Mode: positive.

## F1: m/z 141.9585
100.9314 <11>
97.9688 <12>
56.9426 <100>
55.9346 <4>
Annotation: Likely inorganic or metal-containing ion. Estimated probability 0.80.

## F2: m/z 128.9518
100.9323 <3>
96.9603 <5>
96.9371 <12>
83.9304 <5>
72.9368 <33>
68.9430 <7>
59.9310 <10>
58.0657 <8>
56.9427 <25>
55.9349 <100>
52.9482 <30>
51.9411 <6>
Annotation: Likely inorganic or metal-containing ion. Estimated probability 0.80.

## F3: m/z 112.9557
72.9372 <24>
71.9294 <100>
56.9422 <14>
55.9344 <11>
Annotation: Likely inorganic or metal-containing ion. Estimated probability 0.80.

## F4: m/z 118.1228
118.1225 <18> (precursor)
100.1120 <37> (C6H14N+ loss of H2O)
89.9350 <3>
76.9329 <4>
74.0972 <21> (C4H12N+ loss of C2H4O)
73.9377 <5>
72.9369 <23>
72.0811 <50> (C4H10N+ loss of C2H6O)
71.9299 <10>
70.0649 <4> (C4H8N+ loss of C2H8O)
59.0733 <97>
58.0656 <100> (C3H8N+ loss of C3H8O)
46.0666 <7>
45.0341 <38> (C2H5O+ loss of C4H11N)
44.0503 <95> (C2H6N+ loss of C4H10O)
Annotation: Likely N,N-Diethylethanolamine, CCN(CC)CCO (C6H15NO, [M+H]+). Likely class: Organonitrogen compounds. Estimated probability 0.79.
Structure candidates for C6H15NO [M+H]+, most likely first: N,N-Diethylethanolamine, CCN(CC)CCO: 0.79 | none of these: 0.21

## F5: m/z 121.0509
121.0505 <100> (precursor)
94.0405 <64> (C4H4N3+ loss of HCN)
77.0380 <2>
67.0292 <14> (C3H3N2+ loss of C2H2N2)
52.0184 <6> (C3H2N+ loss of C2H3N3)
Annotation: Likely Purine, c1ncc2nc[nH]c2n1 (C5H4N4, [M+H]+). Estimated probability 0.86.
Structure candidates for C5H4N4 [M+H]+, most likely first: Purine, c1ncc2nc[nH]c2n1: 0.86 | none of these: 0.14

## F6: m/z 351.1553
351.1532 <99> (precursor)
333.1442 <19> (C17H21N2O5+ loss of H2O)
315.1325 <32>
216.1026 <23> (C13H14NO2+ loss of C4H9NO4)
215.1157 <11>
212.0917 <12> (C10H14NO4+ loss of C7H9NO2)
207.1130 <58> (C11H15N2O2+ loss of C6H8O4)
206.1043 <23> (C11H14N2O2+•)
205.0967 <100> (C11H13N2O2+ loss of C6H10O4)
205.0676 <14>
191.0819 <38> (C10H11N2O2+ loss of C7H12O4)
190.0850 <80>
189.1017 <19> (C11H13N2O+ loss of C6H10O5)
188.0683 <34>
187.0851 <41>
174.0912 <9> (C11H12NO+ loss of C6H11NO5)
164.0929 <40>
163.0872 <40> (C9H11N2O+ loss of C8H12O5)
162.0849 <22>
136.0751 <13> (C8H10NO+)
127.0383 <16> (C6H7O3+)
58.9594 <8>
Annotation: Tentative composition C17H23N2O6+. This spectrum alone may not be enough to confirm it. Estimated probability 0.62.

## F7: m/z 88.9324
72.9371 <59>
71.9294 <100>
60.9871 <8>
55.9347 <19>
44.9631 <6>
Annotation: Likely inorganic or metal-containing ion. Estimated probability 0.80.

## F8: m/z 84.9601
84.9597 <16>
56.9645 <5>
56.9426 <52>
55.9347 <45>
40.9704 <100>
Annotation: Likely inorganic or metal-containing ion. Estimated probability 0.80.

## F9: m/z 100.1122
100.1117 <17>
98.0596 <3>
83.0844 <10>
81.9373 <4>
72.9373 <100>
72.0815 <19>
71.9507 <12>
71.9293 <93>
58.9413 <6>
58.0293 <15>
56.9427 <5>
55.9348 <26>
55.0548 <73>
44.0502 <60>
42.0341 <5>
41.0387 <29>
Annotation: C6H14N+; most likely C6H13N as [M+H]+. No structure assigned. Some main peaks are unassigned, so the spectrum may be mixed.

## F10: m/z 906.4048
906.4054 <100> (precursor)
879.6439 <2>
859.5658 <3>
844.5730 <2>
770.4063 <2>
758.0142 <2>
757.3497 <7>
532.2420 <5>
456.2362 <3>
376.1648 <7>
375.1688 <64>
322.1329 <2>
286.1737 <3> (C9H20N9O2+)
226.1154 <6>
217.0817 <3>
195.1452 <2>
70.0635 <2>
Annotation: [M+H]+ of C37H63N9O13S2; a weak lead is CSCCC(NC(=O)C(CCC(N)=O)NC(=O)C1CCCN1C(=O)C(CCSC)NC(=O)C(CC(=O)O)NC(=O)C(NC(=O)C(CC(C)C)NC(=O)C(C)N)C(C)O)C(=O)O or something close to it. Estimated probability 0.51.
Structure candidates for C37H63N9O13S2 [M+H]+, most likely first: CSCCC(NC(=O)C(CCC(N)=O)NC(=O)C1CCCN1C(=O)C(CCSC)NC(=O)C(CC(=O)O)NC(=O)C(NC(=O)C(CC(C)C)NC(=O)C(C)N)C(C)O)C(=O)O: 0.38 | none of these: 0.62

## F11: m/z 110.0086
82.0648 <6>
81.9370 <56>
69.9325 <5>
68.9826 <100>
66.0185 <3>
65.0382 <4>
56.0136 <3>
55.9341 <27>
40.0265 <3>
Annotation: Likely inorganic or metal-containing ion. Estimated probability 0.80.

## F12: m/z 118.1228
118.1230 <13> (precursor)
100.1121 <29> (C6H14N+ loss of H2O)
74.0966 <18> (C4H12N+ loss of C2H4O)
72.9363 <18>
72.0811 <58> (C4H10N+ loss of C2H6O)
71.9290 <11>
70.0644 <3>
67.9350 <8>
60.9863 <4>
59.0733 <96>
58.0654 <100> (C3H8N+ loss of C3H8O)
46.0651 <5> (C2H8N+ loss of C4H8O)
45.0340 <32> (C2H5O+ loss of C4H11N)
44.0501 <84> (C2H6N+ loss of C4H10O)
Annotation: Likely N,N-Diethylethanolamine, CCN(CC)CCO (C6H15NO, [M+H]+). Likely class: Organonitrogen compounds. Estimated probability 0.80.
Structure candidates for C6H15NO [M+H]+, most likely first: N,N-Diethylethanolamine, CCN(CC)CCO: 0.80 | none of these: 0.20

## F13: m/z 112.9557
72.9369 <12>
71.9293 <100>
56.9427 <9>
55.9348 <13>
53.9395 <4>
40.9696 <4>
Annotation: Likely inorganic or metal-containing ion. Estimated probability 0.80.

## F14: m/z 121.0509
121.0508 <100> (precursor)
94.0399 <66> (C4H4N3+ loss of HCN)
79.0555 <3>
67.0547 <4>
67.0296 <24> (C3H3N2+ loss of C2H2N2)
65.0369 <2>
52.0185 <8> (C3H2N+ loss of C2H3N3)
Annotation: Likely Purine, c1ncc2nc[nH]c2n1 (C5H4N4, [M+H]+). This scan alone may not settle the call. Estimated probability 0.75.
Structure candidates for C5H4N4 [M+H]+, most likely first: Purine, c1ncc2nc[nH]c2n1: 0.75 | 4-aminopyrimidine-5-carbonitrile, N#Cc1cncnc1N: 0.03 | 1H-pyrrolo[2,3-d]imidazol-5-imine, N=C1C=c2[nH]cnc2=N1: 0.03 | none of these: 0.19

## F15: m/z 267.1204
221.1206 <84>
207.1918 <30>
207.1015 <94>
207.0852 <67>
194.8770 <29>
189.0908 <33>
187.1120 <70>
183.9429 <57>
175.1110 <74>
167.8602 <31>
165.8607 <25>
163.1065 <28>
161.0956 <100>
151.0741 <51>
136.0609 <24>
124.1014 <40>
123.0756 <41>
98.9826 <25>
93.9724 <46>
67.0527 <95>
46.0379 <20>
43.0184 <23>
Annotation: Tentative composition C12H20NaO5+. Some main peaks are unassigned, so the spectrum may be mixed.

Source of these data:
Organism: Homo sapiens
MS platform: 6545 Q-TOF LC/MS
Dose: 20 uL injection
Dataset: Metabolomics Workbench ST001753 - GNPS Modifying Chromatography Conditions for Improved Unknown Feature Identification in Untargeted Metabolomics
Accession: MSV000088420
